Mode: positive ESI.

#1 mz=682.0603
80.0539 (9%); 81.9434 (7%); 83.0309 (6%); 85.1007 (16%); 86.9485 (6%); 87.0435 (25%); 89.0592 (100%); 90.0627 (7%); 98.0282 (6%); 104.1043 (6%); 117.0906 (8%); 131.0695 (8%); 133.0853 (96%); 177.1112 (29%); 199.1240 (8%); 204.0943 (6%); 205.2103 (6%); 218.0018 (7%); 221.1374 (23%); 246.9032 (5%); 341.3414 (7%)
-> Not annotated. RT 121 s. CE 35.

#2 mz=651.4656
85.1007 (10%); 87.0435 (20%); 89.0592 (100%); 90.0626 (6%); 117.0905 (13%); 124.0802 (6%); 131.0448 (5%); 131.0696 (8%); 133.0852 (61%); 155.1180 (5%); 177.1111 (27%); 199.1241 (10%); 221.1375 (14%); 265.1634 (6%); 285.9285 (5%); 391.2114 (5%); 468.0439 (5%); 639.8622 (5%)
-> No annotation. The spectrum may be mixed. RT 119 s. CE 35.

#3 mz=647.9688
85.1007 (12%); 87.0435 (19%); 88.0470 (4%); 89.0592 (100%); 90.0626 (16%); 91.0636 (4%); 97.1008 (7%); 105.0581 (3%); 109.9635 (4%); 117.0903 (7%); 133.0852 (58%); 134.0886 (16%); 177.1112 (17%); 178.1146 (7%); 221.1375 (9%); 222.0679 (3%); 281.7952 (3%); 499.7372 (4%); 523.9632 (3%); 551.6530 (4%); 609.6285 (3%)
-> No annotation. RT 121 s. CE 35.

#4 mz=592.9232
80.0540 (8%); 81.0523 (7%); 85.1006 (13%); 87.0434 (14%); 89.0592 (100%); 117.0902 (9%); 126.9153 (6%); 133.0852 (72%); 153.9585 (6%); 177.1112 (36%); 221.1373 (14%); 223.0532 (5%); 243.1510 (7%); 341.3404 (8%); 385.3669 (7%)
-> No confident match or formula. The spectrum may be mixed. RT 120 s. CE 35.

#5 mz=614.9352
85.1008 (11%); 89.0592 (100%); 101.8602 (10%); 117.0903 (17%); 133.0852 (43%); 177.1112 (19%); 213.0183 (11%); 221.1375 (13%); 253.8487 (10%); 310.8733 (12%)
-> No annotation. The spectrum may be mixed. RT 120 s. CE 35.

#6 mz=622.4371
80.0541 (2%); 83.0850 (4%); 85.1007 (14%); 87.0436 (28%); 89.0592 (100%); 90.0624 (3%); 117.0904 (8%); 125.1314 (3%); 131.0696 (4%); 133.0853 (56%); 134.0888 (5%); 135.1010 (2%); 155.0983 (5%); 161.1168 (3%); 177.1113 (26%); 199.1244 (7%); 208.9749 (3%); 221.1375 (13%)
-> Unknown. RT 119 s. CE 35.

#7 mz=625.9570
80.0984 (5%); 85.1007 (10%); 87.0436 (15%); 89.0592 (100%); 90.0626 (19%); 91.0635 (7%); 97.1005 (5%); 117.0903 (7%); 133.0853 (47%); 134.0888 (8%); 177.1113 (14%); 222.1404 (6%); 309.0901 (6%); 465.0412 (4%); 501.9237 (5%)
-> No confident match or formula. The spectrum may be mixed. RT 121 s. CE 35.

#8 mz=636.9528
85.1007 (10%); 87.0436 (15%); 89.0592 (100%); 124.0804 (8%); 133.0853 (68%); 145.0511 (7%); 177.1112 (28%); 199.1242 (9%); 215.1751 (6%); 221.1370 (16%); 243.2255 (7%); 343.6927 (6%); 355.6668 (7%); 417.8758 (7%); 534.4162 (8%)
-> Unassigned. The spectrum may be mixed. RT 121 s. CE 35.

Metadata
Species: Homo sapiens
Mass spectrometer: Obitrap ID-X Tribrid
Time: 2-10 days (fresh, pre-placement)
Material: tibial bone
Clinical group: deceased body donor
Method: HILIC, positive ESI, metabolomics
Decomposition stage: Fresh
Study: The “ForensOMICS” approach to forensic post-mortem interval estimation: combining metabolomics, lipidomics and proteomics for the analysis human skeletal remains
